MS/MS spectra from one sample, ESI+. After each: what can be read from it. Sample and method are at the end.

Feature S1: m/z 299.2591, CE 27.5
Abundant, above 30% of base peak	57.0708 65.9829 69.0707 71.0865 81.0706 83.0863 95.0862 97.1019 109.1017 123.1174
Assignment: C18H35O3+; most likely C18H34O3 as [M+H]+. No structure assigned. Likely class: Fatty Acyls. Estimated probability 0.80. The spectrum may be mixed. tR 33.0 min.
Possible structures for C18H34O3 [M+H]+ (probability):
  9-Oxooctadecanoic acid, CCCCCCCCCC(=O)CCCCCCCC(=O)O (0.46)
  10-Oxooctadecanoic acid, CCCCCCCCC(=O)CCCCCCCCC(=O)O (0.05)
  FA 18:1+1O, CCCCCCCCC1OC1CCCCCCCC(=O)O (0.04)
  something else (0.45)
Assigned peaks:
  109.1017 = C8H13+ (C10H22O3 lost)
  97.1019 = C7H13+
  95.0862 = C7H11+
  83.0863 = C6H11+
  81.0706 = C6H9+
  71.0865 = C5H11+
  69.0707 = C5H9+
  57.0708 = C4H9+

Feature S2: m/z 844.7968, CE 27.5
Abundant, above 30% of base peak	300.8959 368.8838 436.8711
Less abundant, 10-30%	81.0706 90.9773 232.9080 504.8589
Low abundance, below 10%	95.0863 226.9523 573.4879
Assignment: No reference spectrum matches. No confident formula. Fragments with one fitting formula: 95.0863 C7H11+, 81.0706 C6H9+. tR 32.8 min.

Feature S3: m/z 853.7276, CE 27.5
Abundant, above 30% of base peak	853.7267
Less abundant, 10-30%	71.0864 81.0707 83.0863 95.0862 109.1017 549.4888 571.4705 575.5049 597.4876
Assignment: Ion formula probably C53H98NaO6+. tR 31.1 min.
Assigned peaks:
  853.7267 = C53H98NaO6+ precursor
  597.4876 = C37H66NaO4+
  109.1017 = C8H13+
  95.0862 = C7H11+
  83.0863 = C6H11+
  81.0707 = C6H9+
  71.0864 = C5H11+

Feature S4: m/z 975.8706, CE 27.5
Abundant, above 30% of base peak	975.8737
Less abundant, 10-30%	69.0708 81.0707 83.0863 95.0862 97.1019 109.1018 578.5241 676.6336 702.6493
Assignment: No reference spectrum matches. No confident formula. Fragments with one fitting formula: 109.1018 C8H13+, 97.1019 C7H13+, 95.0862 C7H11+, 83.0863 C6H11+, 81.0707 C6H9+, 69.0708 C5H9+. tR 24.7 min.

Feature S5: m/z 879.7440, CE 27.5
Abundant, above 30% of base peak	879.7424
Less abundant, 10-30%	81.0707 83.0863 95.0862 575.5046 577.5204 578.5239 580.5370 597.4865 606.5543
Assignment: C55H100NaO6+; most likely C55H100O6 as [M+Na]+. No structure assigned. Estimated probability 0.81. tR 29.2 min.
Assigned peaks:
  879.7424 = C55H100NaO6+ precursor
  597.4865 = C37H66NaO4+
  95.0862 = C7H11+
  83.0863 = C6H11+
  81.0707 = C6H9+

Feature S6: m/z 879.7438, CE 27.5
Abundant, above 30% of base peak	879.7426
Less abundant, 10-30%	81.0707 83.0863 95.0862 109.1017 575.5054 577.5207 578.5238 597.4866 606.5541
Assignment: C55H100NaO6+; most likely C55H100O6 as [M+Na]+. No structure assigned. Estimated probability 0.88. tR 31.7 min.
Assigned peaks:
  879.7426 = C55H100NaO6+ precursor
  597.4866 = C37H66NaO4+
  109.1017 = C8H13+
  95.0862 = C7H11+
  83.0863 = C6H11+
  81.0707 = C6H9+

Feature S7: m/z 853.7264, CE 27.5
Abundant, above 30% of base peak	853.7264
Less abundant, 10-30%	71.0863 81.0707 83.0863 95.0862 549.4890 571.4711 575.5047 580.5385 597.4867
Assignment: C53H98NaO6+; most likely C53H98O6 as [M+Na]+. No structure assigned. Likely class: Glycerolipids. Estimated probability 0.72. tR 24.9 min.
Assigned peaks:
  853.7264 = C53H98NaO6+ precursor
  597.4867 = C37H66NaO4+
  571.4711 = C35H64NaO4+
  95.0862 = C7H11+
  83.0863 = C6H11+
  81.0707 = C6H9+
  71.0863 = C5H11+

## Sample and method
Source: Homo sapiens
Mass spectrometer: Thermo Q Exactive Orbitrap
Study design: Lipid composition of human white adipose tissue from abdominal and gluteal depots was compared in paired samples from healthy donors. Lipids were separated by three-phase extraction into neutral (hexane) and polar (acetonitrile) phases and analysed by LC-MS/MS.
This injection: extract: hexane phase (neutral lipids); material: adipose tissue; clinical group: healthy; chromatography: Reversed phase; Thermo Accucore C18 (150 x 2.1mm,2.6um); extraction phase: HEX
Dataset: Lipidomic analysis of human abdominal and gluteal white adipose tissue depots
